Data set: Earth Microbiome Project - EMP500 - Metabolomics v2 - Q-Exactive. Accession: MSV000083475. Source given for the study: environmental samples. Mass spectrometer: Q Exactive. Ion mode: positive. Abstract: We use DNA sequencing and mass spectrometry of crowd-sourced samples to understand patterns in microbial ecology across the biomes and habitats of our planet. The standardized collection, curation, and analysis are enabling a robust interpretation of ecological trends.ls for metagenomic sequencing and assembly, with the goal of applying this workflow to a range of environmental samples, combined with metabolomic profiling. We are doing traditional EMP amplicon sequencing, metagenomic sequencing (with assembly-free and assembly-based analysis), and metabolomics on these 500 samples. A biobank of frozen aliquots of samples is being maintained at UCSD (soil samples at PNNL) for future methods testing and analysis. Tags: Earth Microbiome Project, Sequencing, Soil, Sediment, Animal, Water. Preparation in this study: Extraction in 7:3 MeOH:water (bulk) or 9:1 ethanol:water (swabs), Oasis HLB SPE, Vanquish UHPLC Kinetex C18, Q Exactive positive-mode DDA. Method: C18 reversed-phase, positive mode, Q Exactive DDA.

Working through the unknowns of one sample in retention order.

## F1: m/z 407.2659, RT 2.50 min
{56.050, 14}
{70.065, 50} <C4H8N+>
{72.081, 46} <C4H10N+>
{84.044, 17}
{84.081, 753} <C5H10N+>
{86.096, 194} <C5H12N+>
{101.107, 53} <C5H13N2+>
{120.080, 34}
{129.102, 999} <C6H13N2O+>
{166.086, 29}
{171.112, 15}
{197.165, 76} <C11H21N2O+>
{224.175, 62} <C12H22N3O+>
{225.160, 27}
{242.186, 82} <C12H24N3O2+>
{279.169, 30}
{390.237, 14}
{407.266, 168} <C21H35N4O4+ (precursor)>
ID: Likely formula C21H34N4O4 ([M+H]+, ion C21H35N4O4+). Class: Polypeptides.
Chance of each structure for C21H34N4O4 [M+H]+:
17% Lys-Leu-Phe, CC(C)CC(NC(=O)C(N)CCCCN)C(=O)NC(Cc1ccccc1)C(=O)O
12% Lys-Ile-Phe, CCC(C)C(NC(=O)C(N)CCCCN)C(=O)NC(Cc1ccccc1)C(=O)O
5% Leu-Lys-Phe, CC(C)CC(N)C(=O)NC(CCCCN)C(=O)NC(Cc1ccccc1)C(=O)O
66% something else

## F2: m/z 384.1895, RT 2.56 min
{66.993, 20}
{70.065, 101} <C4H8N+>
{72.081, 90} <C4H10N+>
{84.044, 21}
{84.081, 80} <C5H10N+>
{86.096, 130} <C5H12N+>
{110.071, 69} <C5H8N3+>
{120.081, 59} <C8H10N+>
{129.102, 74} <C6H13N2O+>
{136.076, 25}
{138.052, 257} <C5H9NNaO2+>
{188.068, 132} <C9H11NNaO2+>
{198.052, 96} <C10H9NNaO2+>
{252.098, 28}
{269.126, 23}
{287.136, 862} <C14H20N2NaO3+ loss of C5H7NO>
{331.349, 20}
{384.189, 999} <C19H27N3NaO4+ (precursor)>
ID: [M+Na]+ of C19H27N3O4; a weak lead is Phe-Val-Pro, CC(C)C(NC(=O)C(N)Cc1ccccc1)C(=O)N1CCCC1C(=O)O or something close to it. Class: Carboxylic acids and derivatives.
Chance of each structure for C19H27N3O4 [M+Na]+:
60% Phe-Val-Pro, CC(C)C(NC(=O)C(N)Cc1ccccc1)C(=O)N1CCCC1C(=O)O
7% Val-Phe-Pro, CC(C)C(N)C(=O)NC(Cc1ccccc1)C(=O)N1CCCC1C(=O)O
33% something else

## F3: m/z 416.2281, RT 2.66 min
{70.065, 217} <C4H8N+>
{72.081, 288} <C4H10N+>
{81.070, 161} <C6H9+>
{84.081, 272} <C5H10N+>
{86.096, 673} <C5H12N+>
{87.100, 91}
{99.044, 97} <C5H7O2+>
{102.091, 131} <C5H12NO+>
{104.107, 202} <C5H14NO+>
{115.039, 82} <C5H7O3+>
{123.117, 523} <C9H15+>
{129.102, 236}
{145.050, 138} <C6H9O4+>
{159.065, 199} <C7H11O4+>
{159.113, 86}
{202.107, 999} <C9H16NO4+>
{216.123, 952} <C10H18NO4+>
{416.228, 597} <C20H34NO8+ (precursor)>
ID: Likely formula C20H33NO8 ([M+H]+, ion C20H34NO8+). A better scan would help confirm this.

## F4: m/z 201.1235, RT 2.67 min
{60.045, 163} <C2H6NO+>
{69.070, 36}
{72.081, 47} <C4H10N+>
{73.029, 50} <C3H5O2+>
{84.045, 59} <C4H6NO+>
{86.096, 999} <C5H12N+>
{87.055, 140} <C3H7N2O+>
{88.039, 64} <C3H6NO2+>
{98.023, 43} <C4H4NO2+>
{100.039, 44} <C4H6NO2+>
{101.071, 31}
{106.073, 54}
{128.107, 146} <C7H14NO+ loss of C2H3NO2>
{138.091, 39}
{141.102, 121} <C7H13N2O+ loss of C2H4O2>
{156.102, 176} <C8H14NO2+ loss of CH3NO>
{173.128, 424} <C8H17N2O2+ loss of CO>
{201.124, 75} <C9H17N2O3+ (precursor)>
ID: Likely formula C9H16N2O3 ([M+H]+, ion C9H17N2O3+). Class: Carboxylic acids and derivatives.
Chance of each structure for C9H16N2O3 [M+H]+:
23% Cyclo-(Ile-Ser), CCC(C)C1NC(=O)C(CO)NC1=O
19% CC(C)CC1N=C(O)C(CO)N=C1O
58% something else

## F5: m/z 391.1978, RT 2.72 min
{70.066, 122} <C4H8N+>
{72.081, 262} <C4H10N+>
{84.045, 40}
{84.081, 81} <C5H10N+>
{86.097, 164} <C5H12N+>
{87.055, 61} <C3H7N2O+>
{102.055, 32}
{110.071, 39}
{114.091, 63} <C6H12NO+>
{120.081, 62} <C8H10N+>
{129.102, 84} <C6H13N2O+>
{146.060, 153} <C9H8NO+>
{149.023, 55} <C8H5O3+>
{159.093, 127}
{159.113, 759} <C7H15N2O2+>
{187.108, 152} <C8H15N2O3+>
{188.071, 999} <C11H10NO2+>
{205.097, 358} <C11H13N2O2+>
ID: [M+H]+ of C19H26N4O5; a weak lead is CC(C)C(NC(=O)C(N)CO)C(=O)NC(Cc1c[nH]c2ccccc12)C(=O)O or something close to it.
Chance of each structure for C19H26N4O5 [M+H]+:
21% CC(C)C(N)C(=O)NC(CO)C(=O)NC(Cc1c[nH]c2ccccc12)C(=O)O
3% CC(C)C(NC(=O)C(N)CO)C(=O)NC(Cc1c[nH]c2ccccc12)C(=O)O
76% something else

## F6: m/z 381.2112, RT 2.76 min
{56.028, 23}
{60.071, 23}
{70.065, 87} <C4H8N+>
{72.081, 85} <C4H10N+>
{74.061, 33}
{84.045, 39} <C4H6NO+>
{84.081, 71} <C5H10N+>
{86.097, 121} <C5H12N+>
{109.037, 26}
{120.081, 48} <C8H10N+>
{129.102, 66} <C6H13N2O+>
{155.043, 458} <C4H8N2NaO3+>
{197.080, 30}
{222.121, 95} <C9H17N3NaO2+>
{250.115, 31}
{268.127, 893} <C10H19N3NaO4+>
{361.857, 36}
{381.209, 999} <C16H30N4NaO5+ (precursor)>
ID: Likely formula C16H30N4O5 ([M+Na]+, ion C16H30N4NaO5+).

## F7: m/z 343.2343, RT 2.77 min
{70.065, 304} <C4H8N+>
{72.081, 123} <C4H10N+>
{84.081, 89} <C5H10N+>
{86.096, 999} <C5H12N+>
{87.100, 33}
{99.055, 467} <C4H7N2O+>
{110.072, 40} <C5H8N3+>
{120.081, 119} <C8H10N+>
{129.102, 99} <C6H13N2O+>
{143.118, 87} <C7H15N2O+>
{198.960, 36}
{212.139, 51} <C10H18N3O2+>
{230.158, 70}
{245.186, 104} <C12H25N2O3+ loss of C4H6N2O>
{261.099, 38}
{288.972, 34}
{331.755, 38}
{343.234, 100} <C16H31N4O4+ (precursor)>
ID: Ion formula probably C16H31N4O4+. Another ion of the same compound would help confirm this.

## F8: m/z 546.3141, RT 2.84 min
{72.081, 179} <C4H10N+>
{74.060, 608} <C3H8NO+>
{84.045, 209} <C4H6NO+>
{86.096, 985} <C5H12N+>
{102.055, 223} <C4H8NO2+>
{129.066, 204} <C5H9N2O2+>
{132.102, 226} <C6H14NO2+>
{145.097, 836} <C6H13N2O2+>
{173.092, 999} <C7H13N2O3+>
{197.128, 509} <C10H17N2O2+>
{203.139, 236} <C9H19N2O3+>
{215.139, 872} <C10H19N2O3+>
{225.123, 266} <C11H17N2O3+>
{243.132, 314} <C9H17N5O3+•>
{304.187, 240} <C13H26N3O5+>
{308.160, 287} <C15H22N3O4+>
{326.171, 431} <C15H24N3O5+>
{351.202, 201}
ID: Likely formula C24H43N5O9 ([M+H]+, ion C24H44N5O9+). Class: Carboxylic acids and derivatives.

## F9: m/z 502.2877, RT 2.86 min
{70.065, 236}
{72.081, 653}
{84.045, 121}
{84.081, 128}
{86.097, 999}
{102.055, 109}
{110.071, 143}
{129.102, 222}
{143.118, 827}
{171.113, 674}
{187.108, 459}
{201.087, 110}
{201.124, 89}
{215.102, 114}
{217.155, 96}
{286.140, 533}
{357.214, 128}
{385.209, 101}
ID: Fragments with one fitting formula: 171.113 C8H15N2O2+, 143.118 C7H15N2O+, 129.102 C6H13N2O+, 110.071 C5H8N3+, 102.055 C4H8NO2+, 86.097 C5H12N+, 84.081 C5H10N+, 84.045 C4H6NO+, 72.081 C4H10N+, 70.065 C4H8N+. Often a marker: 86.097 (leucine or isoleucine immonium), 70.065 (proline immonium); isomers are possible. Candidate ion formulas, none certain: C22H40N5O8+ 0.17.

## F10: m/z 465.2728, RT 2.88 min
{70.065, 114} <C4H8N+>
{72.081, 389} <C4H10N+>
{74.060, 149} <C3H8NO+>
{84.081, 98} <C5H10N+>
{86.097, 999} <C5H12N+>
{120.081, 136} <C8H10N+>
{129.102, 55} <C6H13N2O+>
{136.076, 85} <C8H10NO+>
{143.118, 54} <C7H15N2O+>
{166.087, 181} <C9H12NO2+>
{171.149, 157} <C9H19N2O+>
{182.081, 81} <C9H12NO3+>
{199.144, 94} <C10H19N2O2+>
{199.180, 292} <C11H23N2O+>
{227.176, 106} <C12H23N2O2+>
{239.103, 85} <C11H15N2O4+>
{249.122, 51}
{267.134, 237} <C13H19N2O4+>
ID: Ion formula probably C23H37N4O6+. A better scan would help confirm this.

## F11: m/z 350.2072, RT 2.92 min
{70.065, 112} <C4H8N+>
{72.081, 83} <C4H10N+>
{81.070, 79} <C6H9+>
{84.081, 200} <C5H10N+>
{86.097, 999} <C5H12N+>
{110.072, 90} <C5H8N3+>
{120.081, 347} <C8H10N+>
{123.117, 166} <C9H15+>
{143.094, 176}
{145.049, 83} <C6H9O4+>
{157.134, 466} <C8H17N2O+>
{166.086, 117} <C9H12NO2+>
{185.128, 105} <C9H17N2O2+>
{191.118, 109} <C11H15N2O+>
{202.107, 319} <C9H16NO4+>
{216.122, 135} <C10H18NO4+>
{243.146, 149}
{250.155, 112} <C13H20N3O2+>
ID: Likely formula C18H27N3O4 ([M+H]+, ion C18H28N3O4+). Class: Polypeptides.
Chance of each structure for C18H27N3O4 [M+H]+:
7% Leu-Ala-Phe, CC(C)CC(N)C(=O)NC(C)C(=O)NC(Cc1ccccc1)C(=O)O
6% Ile-Ala-Phe, CCC(C)C(N)C(=O)NC(C)C(=O)NC(Cc1ccccc1)C(=O)O
87% something else

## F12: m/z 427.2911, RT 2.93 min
{70.065, 329} <C4H8N+>
{72.081, 421} <C4H10N+>
{84.081, 132} <C5H10N+>
{86.097, 999} <C5H12N+>
{87.100, 73}
{110.071, 130} <C5H8N3+>
{116.070, 338} <C5H10NO2+>
{120.081, 464} <C8H10N+>
{129.102, 92} <C6H13N2O+>
{171.149, 309} <C9H19N2O+>
{180.102, 441} <C10H14NO2+>
{181.105, 272}
{182.223, 73}
{199.144, 509} <C10H19N2O2+>
{229.154, 230} <C11H21N2O3+>
{250.126, 130}
{261.128, 81}
{262.132, 90}
ID: Ion formula probably C21H39N4O5+.

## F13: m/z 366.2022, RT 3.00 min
{60.045, 69} <C2H6NO+>
{70.065, 69} <C4H8N+>
{84.081, 54} <C5H10N+>
{86.096, 311} <C5H12N+>
{87.055, 119} <C3H7N2O+>
{91.054, 43} <C7H7+>
{120.081, 409} <C8H10N+>
{132.102, 43} <C6H14NO2+>
{144.081, 49} <C10H10N+>
{154.084, 96}
{162.091, 153} <C10H12NO+>
{173.128, 282} <C8H17N2O2+>
{201.123, 45} <C9H17N2O3+>
{207.113, 999} <C11H15N2O2+>
{235.108, 129} <C12H15N2O3+>
{253.152, 217}
{267.132, 49}
{366.197, 93}
ID: Likely formula C18H27N3O5 ([M+H]+, ion C18H28N3O5+). Class: Polypeptides.
Chance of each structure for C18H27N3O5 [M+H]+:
20% Ser-Phe-Leu, CC(C)CC(NC(=O)C(Cc1ccccc1)NC(=O)C(N)CO)C(=O)O
14% Ser-Phe-Ile, CCC(C)C(NC(=O)C(Cc1ccccc1)NC(=O)C(N)CO)C(=O)O
66% something else

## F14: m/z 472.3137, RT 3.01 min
{70.065, 118} <C4H8N+>
{72.081, 249} <C4H10N+>
{84.045, 45} <C4H6NO+>
{84.081, 62} <C5H10N+>
{86.097, 999} <C5H12N+>
{101.071, 39}
{104.107, 53} <C5H14NO+>
{120.081, 42} <C8H10N+>
{129.102, 59} <C6H13N2O+>
{132.102, 35}
{136.076, 40} <C8H10NO+>
{185.128, 52} <C9H17N2O2+>
{197.128, 38}
{214.154, 36}
{228.134, 58} <C10H18N3O3+>
{231.170, 66} <C11H23N2O3+>
{242.151, 203} <C11H20N3O3+>
{325.148, 36}
ID: Likely formula C22H41N5O6 ([M+H]+, ion C22H42N5O6+).

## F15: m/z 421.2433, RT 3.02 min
{70.065, 220} <C4H8N+>
{72.081, 697} <C4H10N+>
{84.081, 107} <C5H10N+>
{86.096, 566} <C5H12N+>
{110.071, 76} <C5H8N3+>
{120.081, 182} <C8H10N+>
{129.102, 208} <C6H13N2O+>
{157.097, 147} <C7H13N2O2+>
{157.134, 210} <C8H17N2O+>
{166.086, 192} <C9H12NO2+>
{185.128, 128} <C9H17N2O2+>
{211.105, 257} <C8H16N2NaO3+>
{237.123, 139} <C12H17N2O3+>
{265.154, 83} <C14H21N2O3+>
{278.184, 199} <C13H25N3NaO2+>
{324.189, 345} <C14H27N3NaO4+ loss of C5H7NO>
{376.247, 69}
{421.242, 999} <C19H34N4NaO5+ (precursor)>
ID: Likely formula C19H34N4O5 ([M+Na]+, ion C19H34N4NaO5+).
Chance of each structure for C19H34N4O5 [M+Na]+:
7% Ile-Gly-Leu-Pro, CCC(C)C(N)C(=O)NCC(=O)NC(CC(C)C)C(=O)N1CCCC1C(=O)O
6% CCC(C)C(N)C(=O)NCC(=O)NC(C(=O)N1CCCC1C(=O)O)C(C)CC (in silico)
3% CCC(C)C(NC(=O)CNC(=O)C(N)CC(C)C)C(=O)N1CCCC1C(=O)O (in silico)
84% something else

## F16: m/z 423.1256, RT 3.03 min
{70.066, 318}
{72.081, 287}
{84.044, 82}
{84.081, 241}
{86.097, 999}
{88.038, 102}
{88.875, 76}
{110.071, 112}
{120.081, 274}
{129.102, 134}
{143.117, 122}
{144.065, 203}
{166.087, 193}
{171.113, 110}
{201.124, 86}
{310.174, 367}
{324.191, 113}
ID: Fragments with one fitting formula: 171.113 C8H15N2O2+, 166.087 C9H12NO2+, 144.065 C6H10NO3+, 129.102 C6H13N2O+, 120.081 C8H10N+, 110.071 C5H8N3+, 86.097 C5H12N+, 84.081 C5H10N+, 84.044 C4H6NO+, 72.081 C4H10N+, 70.066 C4H8N+. Often a marker: 120.081 (phenylalanine immonium), 86.097 (leucine or isoleucine immonium), 84.081 (lysine or pipecolate immonium); isomers are possible.

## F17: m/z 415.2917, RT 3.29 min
{70.065, 132} <C4H8N+>
{72.081, 68} <C4H10N+>
{84.081, 61} <C5H10N+>
{86.097, 999} <C5H12N+>
{125.069, 32}
{143.118, 114} <C7H15N2O+>
{170.060, 82} <C11H8NO+>
{171.112, 103} <C8H15N2O2+>
{199.180, 42} <C11H23N2O+>
{224.782, 36}
{229.153, 50}
{245.187, 83} <C12H25N2O3+>
{284.198, 49} <C14H26N3O3+>
{336.151, 36}
{379.173, 114}
{402.138, 44}
ID: [M+H]+ of C20H38N4O5; a weak lead is CC(C)CC(NC(=O)C(CC(C)C)NC(=O)C(NC(=O)C(C)N)C(C)C)C(=O)O or something close to it. Class: Polypeptides.

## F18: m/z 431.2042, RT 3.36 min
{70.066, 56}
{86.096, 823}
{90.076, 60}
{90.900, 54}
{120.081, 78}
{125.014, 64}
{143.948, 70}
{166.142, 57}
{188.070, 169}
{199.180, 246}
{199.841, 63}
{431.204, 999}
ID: Fragments with one fitting formula: 120.081 C8H10N+, 86.096 C5H12N+, 70.066 C4H8N+. Often a marker: 86.096 (leucine or isoleucine immonium); isomers are possible.

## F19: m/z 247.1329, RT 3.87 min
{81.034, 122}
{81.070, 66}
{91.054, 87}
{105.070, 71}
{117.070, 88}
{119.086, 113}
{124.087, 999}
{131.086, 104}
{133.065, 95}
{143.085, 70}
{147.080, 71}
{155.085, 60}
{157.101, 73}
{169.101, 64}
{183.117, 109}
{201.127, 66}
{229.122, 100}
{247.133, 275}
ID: The ion is C15H19O3+.

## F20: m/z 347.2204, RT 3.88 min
{67.055, 387} <C5H7+>
{79.055, 433} <C6H7+>
{81.070, 486} <C6H9+>
{91.054, 619} <C7H7+>
{93.070, 428} <C7H9+>
{105.070, 412} <C8H9+>
{107.085, 563} <C8H11+>
{109.065, 346} <C7H9O+>
{117.070, 362} <C9H9+>
{119.086, 355} <C9H11+>
{129.070, 352} <C10H9+>
{133.101, 401} <C10H13+>
{143.086, 403} <C11H11+>
{157.101, 375} <C12H13+>
{171.116, 483} <C13H15+>
{255.174, 429} <C18H23O+ loss of C3H8O3>
{329.173, 999}
{347.222, 743} <C21H31O4+ (precursor)>
ID: Ion formula probably C21H31O4+.

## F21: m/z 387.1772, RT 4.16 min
{60.081, 171}
{69.070, 102} <C5H9+>
{81.070, 217} <C6H9+>
{83.085, 98} <C6H11+>
{85.029, 999} <C4H5O2+>
{86.032, 193}
{95.085, 340} <C7H11+>
{96.089, 104}
{109.101, 163} <C8H13+>
{110.105, 101}
{165.164, 155} <C12H21+>
{166.167, 152}
{189.163, 117} <C14H21+>
{190.167, 104}
{195.062, 108} <C8H12NaO4+>
{207.174, 157} <C14H23O+>
{208.178, 301}
{387.177, 519} <C20H28NaO6+ (precursor)>
ID: Ion formula probably C20H28NaO6+. A better scan would help confirm this.

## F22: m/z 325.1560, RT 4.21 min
{55.055, 50} <C4H7+>
{71.049, 57} <C4H7O+>
{79.054, 70} <C6H7+>
{81.070, 55} <C6H9+>
{91.054, 251} <C7H7+>
{93.070, 53} <C7H9+>
{105.070, 345} <C8H9+>
{119.085, 48} <C9H11+>
{131.086, 80} <C10H11+>
{133.101, 999} <C10H13+>
{143.086, 60} <C11H11+>
{145.101, 48} <C11H13+>
{147.117, 62} <C11H15+>
{157.101, 51} <C12H13+>
{169.101, 95} <C13H13+>
{175.112, 66} <C12H15O+>
{225.163, 58} <C17H21+ loss of C2N2O3>
{271.170, 65}
ID: Likely formula C19H20N2O3 ([M+H]+, ion C19H21N2O3+).

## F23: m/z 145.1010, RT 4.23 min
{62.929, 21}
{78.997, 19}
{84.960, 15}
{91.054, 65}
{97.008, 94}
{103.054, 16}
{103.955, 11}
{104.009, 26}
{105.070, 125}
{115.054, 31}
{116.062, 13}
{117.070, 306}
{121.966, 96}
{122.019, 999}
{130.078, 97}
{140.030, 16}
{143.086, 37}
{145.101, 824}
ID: The ion is C11H13+.

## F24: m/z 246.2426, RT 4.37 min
{88.076, 69} <C4H10NO+>
{106.086, 90} <C4H12NO2+>
{177.091, 52}
{228.232, 55} <C14H30NO+ loss of H2O>
{246.243, 999} <C14H32NO2+ (precursor)>
ID: The ion is C14H32NO2+.
Chance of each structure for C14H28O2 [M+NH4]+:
30% Myristic acid, CCCCCCCCCCCCCC(=O)O
70% something else

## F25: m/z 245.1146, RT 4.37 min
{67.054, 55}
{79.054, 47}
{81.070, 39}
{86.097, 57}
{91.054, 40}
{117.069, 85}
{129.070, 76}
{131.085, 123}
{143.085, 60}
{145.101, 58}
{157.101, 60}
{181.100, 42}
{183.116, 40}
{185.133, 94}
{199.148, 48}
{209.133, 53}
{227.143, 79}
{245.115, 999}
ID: Fragments with one fitting formula: 145.101 C11H13+, 131.085 C10H11+, 117.069 C9H9+, 91.054 C7H7+, 86.097 C5H12N+, 81.070 C6H9+, 79.054 C6H7+, 67.054 C5H7+. Often a marker: 91.054 (benzyl or tropylium), 86.097 (leucine or isoleucine immonium); isomers are possible.
